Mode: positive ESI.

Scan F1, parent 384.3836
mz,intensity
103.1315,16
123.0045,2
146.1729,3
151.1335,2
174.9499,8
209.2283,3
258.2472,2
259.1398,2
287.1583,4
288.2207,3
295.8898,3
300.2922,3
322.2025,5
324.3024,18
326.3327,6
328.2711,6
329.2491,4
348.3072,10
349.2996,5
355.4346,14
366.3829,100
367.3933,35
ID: Ion formula probably C24H50NO2+. Much of the strong signal is not assigned to this ion. tR 27.5 min.

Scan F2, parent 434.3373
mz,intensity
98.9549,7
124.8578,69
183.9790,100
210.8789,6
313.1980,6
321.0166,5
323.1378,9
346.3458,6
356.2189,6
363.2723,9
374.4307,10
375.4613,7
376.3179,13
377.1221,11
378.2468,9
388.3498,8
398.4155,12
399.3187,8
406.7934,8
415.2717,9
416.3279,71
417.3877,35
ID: The ion is C23H49NO4P+. This scan alone may not settle the call. tR 20.2 min.

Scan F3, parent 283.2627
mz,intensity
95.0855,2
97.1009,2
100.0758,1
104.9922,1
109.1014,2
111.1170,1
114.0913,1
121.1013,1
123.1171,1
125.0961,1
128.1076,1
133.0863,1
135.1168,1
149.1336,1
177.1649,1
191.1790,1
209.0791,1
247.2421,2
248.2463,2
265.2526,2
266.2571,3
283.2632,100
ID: Fragment formulas: 247.2421 C18H31+, 97.1009 C7H13+. Likely formula C18H34O2 ([M+H]+, ion C18H35O2+). tR 26.2 min.

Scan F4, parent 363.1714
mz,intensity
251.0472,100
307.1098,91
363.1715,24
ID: Main product ions: 307.1098 C16H20O4P+, 251.0472 C12H12O4P+. Likely formula C20H27O4P ([M+H]+, ion C20H28O4P+). Likely class: Organic phosphoric acids and derivatives. tR 17.2 min.
Possible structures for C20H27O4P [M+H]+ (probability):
- bis(4-tert-butylphenyl) hydrogen phosphate, CC(C)(C)c1ccc(OP(=O)(O)Oc2ccc(C(C)(C)C)cc2)cc1 (0.28)
- bis(2-tert-butylphenyl) hydrogen phosphate, CC(C)(C)c1ccccc1OP(=O)(O)Oc1ccccc1C(C)(C)C (0.08)
- something else (0.64)

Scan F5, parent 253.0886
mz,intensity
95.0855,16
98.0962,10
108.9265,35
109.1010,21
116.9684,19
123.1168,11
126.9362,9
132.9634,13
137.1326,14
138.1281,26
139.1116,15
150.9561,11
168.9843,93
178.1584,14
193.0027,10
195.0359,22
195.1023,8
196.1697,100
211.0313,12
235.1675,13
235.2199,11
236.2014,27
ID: Small ions: 123.1168 C9H15+, 109.1010 C8H13+, 95.0855 C7H11+. tR 23.5 min.

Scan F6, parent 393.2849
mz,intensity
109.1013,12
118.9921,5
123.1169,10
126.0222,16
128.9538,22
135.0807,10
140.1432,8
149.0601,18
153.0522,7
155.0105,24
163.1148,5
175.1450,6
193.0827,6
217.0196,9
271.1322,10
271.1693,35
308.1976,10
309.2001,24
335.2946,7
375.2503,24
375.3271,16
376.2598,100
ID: Tentative formulas, best first: C21H37N4O3+ (58% of fragment height). If right, neutral C21H36N4O3, [M+H]+. Assuming C21H37N4O3+: peaks explained: 376.2598 C21H34N3O3+, 308.1976 C16H26N3O3+, 271.1693 C18H23O2+, 149.0601 C9H9O2+, 135.0807 C9H11O+, 109.1013 C8H13+. Losses from the precursor: NH3 to 376.2598. tR 18.3 min.

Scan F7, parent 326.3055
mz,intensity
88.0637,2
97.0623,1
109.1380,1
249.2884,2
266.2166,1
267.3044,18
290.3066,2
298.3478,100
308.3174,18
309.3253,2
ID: Ion formula probably C20H40NO2+. Much of the strong signal is not assigned to this ion. tR 25.4 min.

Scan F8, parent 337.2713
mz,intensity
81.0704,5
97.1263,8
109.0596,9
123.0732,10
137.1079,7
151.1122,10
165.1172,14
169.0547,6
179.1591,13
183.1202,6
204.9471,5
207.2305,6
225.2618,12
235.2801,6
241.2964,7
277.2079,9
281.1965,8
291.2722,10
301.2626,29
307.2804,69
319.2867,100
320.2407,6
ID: Small ions: 137.1079 C8H13N2+, 81.0704 C6H9+. tR 28.4 min.

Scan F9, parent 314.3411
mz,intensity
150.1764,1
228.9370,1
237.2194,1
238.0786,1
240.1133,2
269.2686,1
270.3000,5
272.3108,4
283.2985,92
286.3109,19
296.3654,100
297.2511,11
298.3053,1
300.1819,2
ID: Ion formula probably C20H44NO+. tR 26.4 min.

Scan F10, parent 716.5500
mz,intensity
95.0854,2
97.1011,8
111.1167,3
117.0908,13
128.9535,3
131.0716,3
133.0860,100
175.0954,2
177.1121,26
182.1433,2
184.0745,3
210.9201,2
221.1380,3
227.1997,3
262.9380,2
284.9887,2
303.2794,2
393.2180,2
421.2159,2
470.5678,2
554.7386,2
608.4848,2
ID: Fragment formulas: 177.1121 C8H17O4+, 133.0860 C6H13O3+, 117.0908 C6H13O2+. Tentatively CCCCCCCCCCCCCCOCCOCCOCCOCCOCCOCCOCCOCCOCCOCCOCCO or a related isomer (C36H74O12, [M+NH4]+). Likely class: Organooxygen compounds. tR 21.6 min.
Possible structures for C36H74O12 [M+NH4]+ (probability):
- CCCCCCCCCCCCCCOCCOCCOCCOCCOCCOCCOCCOCCOCCOCCOCCO (0.51)
- something else (0.49)

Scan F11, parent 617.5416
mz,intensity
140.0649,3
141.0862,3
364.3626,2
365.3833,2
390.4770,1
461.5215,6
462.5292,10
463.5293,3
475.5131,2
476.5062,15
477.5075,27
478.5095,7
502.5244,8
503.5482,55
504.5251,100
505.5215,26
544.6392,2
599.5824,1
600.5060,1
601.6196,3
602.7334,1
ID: Likely inorganic or metal-containing ion. tR 19.0 min.

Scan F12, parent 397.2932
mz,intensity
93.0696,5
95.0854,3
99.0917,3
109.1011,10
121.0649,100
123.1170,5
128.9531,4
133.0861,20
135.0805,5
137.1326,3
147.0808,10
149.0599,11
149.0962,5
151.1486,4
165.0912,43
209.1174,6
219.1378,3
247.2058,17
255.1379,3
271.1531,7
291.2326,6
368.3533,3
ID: Assigned ions: 247.2058 C17H27O+, 165.0912 C10H13O2+, 121.0649 C8H9O+. Tentatively nonoxynol 4, CCCCCCCCCc1ccc(OCCOCCOCCOCCO)cc1 or a related isomer (C23H40O5, [M+H]+). tR 17.6 min.
Possible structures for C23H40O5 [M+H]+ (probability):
- nonoxynol 4, CCCCCCCCCc1ccc(OCCOCCOCCOCCO)cc1 (0.08)
- CCCCCCC(C)(C)c1ccc(OCCOCCOCCOCCO)cc1 (0.06)
- something else (0.86)

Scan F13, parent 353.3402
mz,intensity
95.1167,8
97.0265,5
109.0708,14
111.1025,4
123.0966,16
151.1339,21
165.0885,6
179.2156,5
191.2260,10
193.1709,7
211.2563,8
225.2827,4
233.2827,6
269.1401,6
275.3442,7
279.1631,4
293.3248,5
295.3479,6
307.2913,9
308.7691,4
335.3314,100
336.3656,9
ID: Likely formula C23H44O2 ([M+H]+, ion C23H45O2+). tR 25.7 min.

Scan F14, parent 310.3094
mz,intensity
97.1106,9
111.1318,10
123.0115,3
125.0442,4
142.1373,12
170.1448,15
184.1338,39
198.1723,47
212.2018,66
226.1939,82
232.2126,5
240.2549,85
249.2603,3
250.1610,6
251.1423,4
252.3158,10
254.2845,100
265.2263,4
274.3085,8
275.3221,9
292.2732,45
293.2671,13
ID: Assigned ions: 254.2845 C17H36N+, 212.2018 C13H26NO+. Ion formula probably C20H40NO+. Much of the strong signal is not assigned to this ion. tR 19.2 min.

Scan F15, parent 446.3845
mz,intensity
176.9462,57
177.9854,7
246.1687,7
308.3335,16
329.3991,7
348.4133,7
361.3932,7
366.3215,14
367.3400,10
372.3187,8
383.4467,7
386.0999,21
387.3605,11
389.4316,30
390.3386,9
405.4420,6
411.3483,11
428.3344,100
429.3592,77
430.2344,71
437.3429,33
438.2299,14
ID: Losses from the precursor: NH3 to 429.3592, H2O + NH3 to 411.3483. tR 26.4 min.

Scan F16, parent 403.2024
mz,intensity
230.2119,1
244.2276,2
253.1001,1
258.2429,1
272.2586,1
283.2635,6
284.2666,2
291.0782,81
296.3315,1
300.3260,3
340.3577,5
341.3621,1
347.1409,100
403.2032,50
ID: Peaks explained: 347.1409 C19H24O4P+, 291.0782 C15H16O4P+. Ion formula probably C23H32O4P+. tR 26.7 min.
Possible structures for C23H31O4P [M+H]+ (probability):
- Cc1cc2c(c(C(C)(C)C)c1)OP(=O)(O)Oc1c(cc(C)cc1C(C)(C)C)C2 (0.16)
- something else (0.84)

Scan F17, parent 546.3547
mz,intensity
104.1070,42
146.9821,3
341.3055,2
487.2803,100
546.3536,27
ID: Fragments: 487.2803 C23H45NaO7P+, 104.1070 C5H14NO+. Likely the lipid LPC 18:0 (C26H54NO7P, [M+Na]+). tR 23.3 min.

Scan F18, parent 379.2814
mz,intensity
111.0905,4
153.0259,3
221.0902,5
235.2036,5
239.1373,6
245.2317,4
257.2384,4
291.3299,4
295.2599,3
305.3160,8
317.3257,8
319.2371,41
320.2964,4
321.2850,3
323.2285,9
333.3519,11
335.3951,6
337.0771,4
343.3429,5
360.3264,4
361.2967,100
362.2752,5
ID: Ion formula probably C21H40NaO4+. Another ion of the same compound would help confirm this. Much of the strong signal is not assigned to this ion. tR 24.7 min.

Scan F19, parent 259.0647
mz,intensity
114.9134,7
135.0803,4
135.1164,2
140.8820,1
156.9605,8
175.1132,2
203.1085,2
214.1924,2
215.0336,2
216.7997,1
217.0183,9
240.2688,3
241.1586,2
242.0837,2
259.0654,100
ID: Losses from the precursor: C3H6 to 217.0183. Small ions: 135.1164 C10H15+. tR 25.7 min.

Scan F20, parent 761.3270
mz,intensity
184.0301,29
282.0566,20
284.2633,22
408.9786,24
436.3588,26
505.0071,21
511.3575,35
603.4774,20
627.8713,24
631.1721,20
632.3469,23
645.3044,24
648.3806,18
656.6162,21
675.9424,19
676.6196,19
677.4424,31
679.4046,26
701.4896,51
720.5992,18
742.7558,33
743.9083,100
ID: Not annotated. tR 20.0 min.

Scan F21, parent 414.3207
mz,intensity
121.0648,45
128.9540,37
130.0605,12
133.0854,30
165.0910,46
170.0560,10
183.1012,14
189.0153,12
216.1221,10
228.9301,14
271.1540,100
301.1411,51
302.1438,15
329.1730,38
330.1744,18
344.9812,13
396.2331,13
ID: Small ions: 170.0560 C6H8N3O3+, 121.0648 C8H9O+. tR 17.4 min.

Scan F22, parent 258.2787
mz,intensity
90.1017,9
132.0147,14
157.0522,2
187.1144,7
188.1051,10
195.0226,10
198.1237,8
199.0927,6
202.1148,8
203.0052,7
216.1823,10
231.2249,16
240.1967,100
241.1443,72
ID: Ion formula probably C16H36NO+. Much of the strong signal is not assigned to this ion. tR 21.6 min.

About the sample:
Source: Homo sapiens
Mass spectrometer: LTQ Orbitrap Velos
Study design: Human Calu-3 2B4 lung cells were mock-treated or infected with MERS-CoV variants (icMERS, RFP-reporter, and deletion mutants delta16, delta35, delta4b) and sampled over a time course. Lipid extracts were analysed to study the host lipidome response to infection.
Time: 0 hours
Method: lipidomics, positive mode
Material: Calu-3 2B4 cells
Treatment: MERS-CoV delta4b mutant infection
Title: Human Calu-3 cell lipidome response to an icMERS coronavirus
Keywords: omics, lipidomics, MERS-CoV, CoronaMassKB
